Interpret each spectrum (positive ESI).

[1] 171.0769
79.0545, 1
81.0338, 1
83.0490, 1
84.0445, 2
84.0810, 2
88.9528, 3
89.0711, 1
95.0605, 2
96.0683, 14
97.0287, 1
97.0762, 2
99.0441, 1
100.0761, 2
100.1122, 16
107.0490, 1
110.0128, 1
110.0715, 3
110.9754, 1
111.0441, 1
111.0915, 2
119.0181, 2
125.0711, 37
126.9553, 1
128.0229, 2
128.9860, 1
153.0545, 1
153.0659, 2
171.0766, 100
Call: Mass differences fit CH2O2 to 125.0711. [M+H]+ of C7H10N2O3; best candidate, uncertain: 1-methyl-5-imidazolelactic acid, Cn1cncc1CC(O)C(=O)O. Likely class: Azoles. It comes off at 29 s.
Possible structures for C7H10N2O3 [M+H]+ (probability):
- 1-methyl-5-imidazolelactic acid, Cn1cncc1CC(O)C(=O)O 0.56
- none of these 0.44

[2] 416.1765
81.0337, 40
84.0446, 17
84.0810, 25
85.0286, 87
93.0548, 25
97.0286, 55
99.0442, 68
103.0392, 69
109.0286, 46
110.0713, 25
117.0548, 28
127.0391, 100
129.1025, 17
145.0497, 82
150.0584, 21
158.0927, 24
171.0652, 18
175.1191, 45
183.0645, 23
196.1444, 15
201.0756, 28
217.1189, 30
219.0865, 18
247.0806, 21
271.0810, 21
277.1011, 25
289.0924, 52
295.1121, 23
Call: Tentative composition C15H30NO12+. It comes off at 36 s.

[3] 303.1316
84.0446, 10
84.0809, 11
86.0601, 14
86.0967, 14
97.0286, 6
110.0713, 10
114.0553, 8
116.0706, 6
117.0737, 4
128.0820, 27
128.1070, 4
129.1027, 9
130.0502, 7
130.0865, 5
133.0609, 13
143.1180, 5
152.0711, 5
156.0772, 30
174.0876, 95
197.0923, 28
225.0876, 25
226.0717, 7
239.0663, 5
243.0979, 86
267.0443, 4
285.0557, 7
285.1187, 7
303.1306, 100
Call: By mass alone: 130.0502 C5H8NO3+, 129.1027 C6H13N2O+, 114.0553 C5H8NO2+, 110.0713 C5H8N3+, 86.0967 C5H12N+, 86.0601 C4H8NO+, 84.0809 C5H10N+, 84.0446 C4H6NO+. Ranked ion formulas (unconfirmed): C11H19N4O6+ (score 0.35, explains 97%). It comes off at 38 s.

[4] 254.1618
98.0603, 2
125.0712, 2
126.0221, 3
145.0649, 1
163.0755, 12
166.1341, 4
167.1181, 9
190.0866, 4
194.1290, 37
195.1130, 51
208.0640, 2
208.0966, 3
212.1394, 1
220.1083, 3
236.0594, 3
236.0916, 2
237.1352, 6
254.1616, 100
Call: Mass differences fit NH3 to 237.1352. Peaks explained: 237.1352 C11H17N4O2+, 195.1130 C10H15N2O2+, 194.1290 C10H16N3O+, 167.1181 C9H15N2O+, 166.1341 C9H16N3+, 98.0603 C5H8NO+. Tentatively Verpacamide A, NC(N)=NCCCC1NC(=O)C2CCCN2C1=O or a related isomer (C11H19N5O2, [M+H]+). Likely class: Carboxylic acids and derivatives. It comes off at 42 s.
Possible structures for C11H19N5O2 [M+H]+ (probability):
- Verpacamide A, NC(N)=NCCCC1NC(=O)C2CCCN2C1=O 0.56
- none of these 0.44

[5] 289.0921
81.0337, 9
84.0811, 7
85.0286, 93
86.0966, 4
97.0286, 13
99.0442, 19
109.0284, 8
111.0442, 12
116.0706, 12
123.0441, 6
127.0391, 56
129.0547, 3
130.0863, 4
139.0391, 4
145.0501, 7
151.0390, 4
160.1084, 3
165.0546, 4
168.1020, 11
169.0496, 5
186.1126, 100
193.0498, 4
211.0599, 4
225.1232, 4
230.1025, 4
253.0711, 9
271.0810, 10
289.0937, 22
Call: Mass differences fit C6H10O5 to 127.0391. Composition C12H17O8+; not identified further. It comes off at 44 s.

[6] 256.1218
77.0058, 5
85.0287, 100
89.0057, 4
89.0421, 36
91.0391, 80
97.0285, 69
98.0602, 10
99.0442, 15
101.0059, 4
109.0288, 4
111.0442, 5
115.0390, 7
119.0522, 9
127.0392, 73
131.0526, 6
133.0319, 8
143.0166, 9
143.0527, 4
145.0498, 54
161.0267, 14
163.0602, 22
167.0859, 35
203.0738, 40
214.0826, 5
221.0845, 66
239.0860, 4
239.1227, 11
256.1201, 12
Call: Mass differences fit H2O + NH3 to 221.0845. Fragments: 127.0392 C6H7O3+, 97.0285 C5H5O2+, 91.0391 C3H7O3+, 85.0287 C4H5O2+. [M+NH4]+ of C9H18O5S; best candidate, uncertain: IPTG, CC(C)SC1OC(CO)C(O)C(O)C1O. Likely class: Organooxygen compounds. It comes off at 51 s.
Possible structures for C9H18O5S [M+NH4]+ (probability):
- IPTG, CC(C)SC1OC(CO)C(O)C(O)C1O 0.58
- 2-(hydroxymethyl)-6-propylsulfanyloxane-3,4,5-triol, CCCSC1OC(CO)C(O)C(O)C1O 0.11
- CC(C)SC1OC(C(O)CO)C(O)C1O 0.04
- CCCSC1OC(C(O)CO)C(O)C1O 0.03
- none of these 0.24

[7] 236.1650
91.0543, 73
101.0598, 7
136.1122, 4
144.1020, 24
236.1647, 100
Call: Likely formula C14H22NO2 ([M]+, ion C14H22NO2+). It comes off at 123 s.
Possible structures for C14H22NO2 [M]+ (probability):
- C[N+](C)(CCCCC(=O)O)Cc1ccccc1 (in silico) 0.17
- none of these 0.83

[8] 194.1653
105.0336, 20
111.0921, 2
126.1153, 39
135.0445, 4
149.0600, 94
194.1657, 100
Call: Tentative composition C11H20N3+. This spectrum alone may not be enough to confirm it. It comes off at 124 s.

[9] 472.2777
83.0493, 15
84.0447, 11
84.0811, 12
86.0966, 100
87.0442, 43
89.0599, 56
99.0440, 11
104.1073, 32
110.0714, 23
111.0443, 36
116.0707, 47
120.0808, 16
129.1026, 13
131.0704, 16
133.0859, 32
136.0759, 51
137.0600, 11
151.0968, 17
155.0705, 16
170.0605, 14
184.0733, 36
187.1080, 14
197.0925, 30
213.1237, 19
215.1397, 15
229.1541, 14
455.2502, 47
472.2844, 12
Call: Mass differences fit NH3 to 455.2502. Ranked ion formulas (unconfirmed): C21H38N5O7+ (score 0.56, explains 100%). Under C21H38N5O7+: main product ions: 455.2502 C21H35N4O7+, 136.0759 C8H10NO+, 89.0599 C4H9O2+, 86.0966 C5H12N+. It comes off at 129 s.

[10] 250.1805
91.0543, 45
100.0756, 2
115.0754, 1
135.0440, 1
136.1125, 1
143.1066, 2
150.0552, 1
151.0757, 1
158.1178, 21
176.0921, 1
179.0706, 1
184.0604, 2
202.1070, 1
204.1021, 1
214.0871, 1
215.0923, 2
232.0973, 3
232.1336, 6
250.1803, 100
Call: Likely formula C15H24NO2 ([M]+, ion C15H24NO2+). It comes off at 130 s.
Possible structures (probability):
- C[N+](C)(CCCCCC(=O)O)Cc1ccccc1 as [M]+ (in silico) 0.21
- 8-(benzylamino)octanoic acid, O=C(O)CCCCCCCNCc1ccccc1 as [M+H]+ 0.03
- none of these 0.76

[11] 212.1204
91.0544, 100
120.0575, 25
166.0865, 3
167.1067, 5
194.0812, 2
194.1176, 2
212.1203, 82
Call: Likely formula C12H18ClN ([M+H]+, ion C12H19ClN+). It comes off at 132 s.
Possible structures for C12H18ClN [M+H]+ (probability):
- Mefenorex, CC(Cc1ccccc1)NCCCCl 0.21
- none of these 0.79

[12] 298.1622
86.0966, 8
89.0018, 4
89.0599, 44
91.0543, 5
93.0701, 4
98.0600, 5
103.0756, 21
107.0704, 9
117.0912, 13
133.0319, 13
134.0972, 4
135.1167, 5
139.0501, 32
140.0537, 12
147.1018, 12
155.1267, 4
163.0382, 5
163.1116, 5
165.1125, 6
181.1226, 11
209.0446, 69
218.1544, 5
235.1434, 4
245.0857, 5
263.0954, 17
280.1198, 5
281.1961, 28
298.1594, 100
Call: By mass alone: 147.1018 C7H15O3+, 135.1167 C10H15+, 117.0912 C6H13O2+, 107.0704 C4H11O3+, 103.0756 C5H11O2+, 91.0543 C7H7+, 89.0599 C4H9O2+, 86.0966 C5H12N+. Commonly read as 89.0599 (polyethylene glycol unit), though other structures fit. It comes off at 135 s.

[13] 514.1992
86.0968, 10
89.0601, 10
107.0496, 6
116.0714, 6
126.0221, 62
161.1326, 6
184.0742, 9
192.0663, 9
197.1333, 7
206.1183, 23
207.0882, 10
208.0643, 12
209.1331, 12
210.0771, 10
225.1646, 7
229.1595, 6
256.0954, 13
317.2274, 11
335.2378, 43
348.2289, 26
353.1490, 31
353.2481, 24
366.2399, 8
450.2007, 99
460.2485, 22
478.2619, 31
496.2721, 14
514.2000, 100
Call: By mass alone: 161.1326 C12H17+, 116.0714 C5H10NO2+, 107.0496 C7H7O+, 89.0601 C4H9O2+, 86.0968 C5H12N+. It comes off at 151 s.

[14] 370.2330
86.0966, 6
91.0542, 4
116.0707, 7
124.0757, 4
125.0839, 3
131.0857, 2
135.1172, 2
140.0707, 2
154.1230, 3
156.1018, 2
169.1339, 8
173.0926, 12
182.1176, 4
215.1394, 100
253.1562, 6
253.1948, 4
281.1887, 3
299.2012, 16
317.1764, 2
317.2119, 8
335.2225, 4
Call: Tentative composition C18H32N3O5+. It comes off at 169 s.

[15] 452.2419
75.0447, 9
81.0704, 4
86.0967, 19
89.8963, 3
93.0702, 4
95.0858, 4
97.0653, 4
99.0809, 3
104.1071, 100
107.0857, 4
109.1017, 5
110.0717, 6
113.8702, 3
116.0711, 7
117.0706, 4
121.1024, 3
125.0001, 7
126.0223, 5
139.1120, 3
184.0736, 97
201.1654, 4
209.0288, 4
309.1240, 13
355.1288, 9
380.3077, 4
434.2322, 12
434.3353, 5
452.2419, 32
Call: Mass differences fit H2O to 434.2322. Fragments: 184.0736 C5H15NO4P+, 104.1071 C5H14NO+. Likely formula C20H38NO8P ([M+H]+, ion C20H39NO8P+). Likely class: Glycerophospholipids. It comes off at 172 s.

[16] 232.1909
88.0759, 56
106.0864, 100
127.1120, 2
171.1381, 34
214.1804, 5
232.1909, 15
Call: [M+H]+ of C12H25NO3, probably N,N-bis(2-hydroxyethyl)octanamide, CCCCCCCC(=O)N(CCO)CCO. Likely class: Fatty Acyls. It comes off at 184 s.
Possible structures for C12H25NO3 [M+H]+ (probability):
- N,N-bis(2-hydroxyethyl)octanamide, CCCCCCCC(=O)N(CCO)CCO 0.78
- none of these 0.22

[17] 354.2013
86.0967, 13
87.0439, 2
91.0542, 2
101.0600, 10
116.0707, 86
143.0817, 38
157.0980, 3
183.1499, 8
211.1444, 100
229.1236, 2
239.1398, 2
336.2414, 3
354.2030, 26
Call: By mass alone: 143.0817 C6H11N2O2+, 116.0707 C5H10NO2+, 101.0600 C5H9O2+, 86.0967 C5H12N+. Ranked ion formulas (unconfirmed): C17H28N3O5+ (score 0.09, explains 89%). It comes off at 185 s.

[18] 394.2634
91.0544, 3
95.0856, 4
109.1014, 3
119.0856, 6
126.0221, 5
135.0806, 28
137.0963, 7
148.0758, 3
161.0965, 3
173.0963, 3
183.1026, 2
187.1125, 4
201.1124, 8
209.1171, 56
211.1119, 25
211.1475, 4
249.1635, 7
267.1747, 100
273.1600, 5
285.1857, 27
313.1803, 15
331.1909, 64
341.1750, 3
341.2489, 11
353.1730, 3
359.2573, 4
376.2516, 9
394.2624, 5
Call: By mass alone: 137.0963 C9H13O+, 135.0806 C9H11O+, 119.0856 C9H11+. It comes off at 190 s.

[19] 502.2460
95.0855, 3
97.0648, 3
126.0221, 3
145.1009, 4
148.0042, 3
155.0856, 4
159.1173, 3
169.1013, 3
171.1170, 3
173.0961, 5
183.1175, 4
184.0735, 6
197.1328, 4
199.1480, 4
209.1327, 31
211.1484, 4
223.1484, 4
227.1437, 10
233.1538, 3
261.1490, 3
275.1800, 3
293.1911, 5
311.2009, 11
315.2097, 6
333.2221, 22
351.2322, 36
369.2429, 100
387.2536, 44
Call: Main product ions: 311.2009 C21H27O2+, 227.1437 C16H19O+, 209.1327 C16H17+, 173.0961 C12H13O+. Likely formula C24H36O8S ([M+NH4]+, ion C24H40NO8S+). It comes off at 197 s.

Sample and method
Organism: Mus musculus
Mass spectrometer: Q Exactive
Run details: material: feces
Title: IHCair BSH mouse fecal QE
Tags: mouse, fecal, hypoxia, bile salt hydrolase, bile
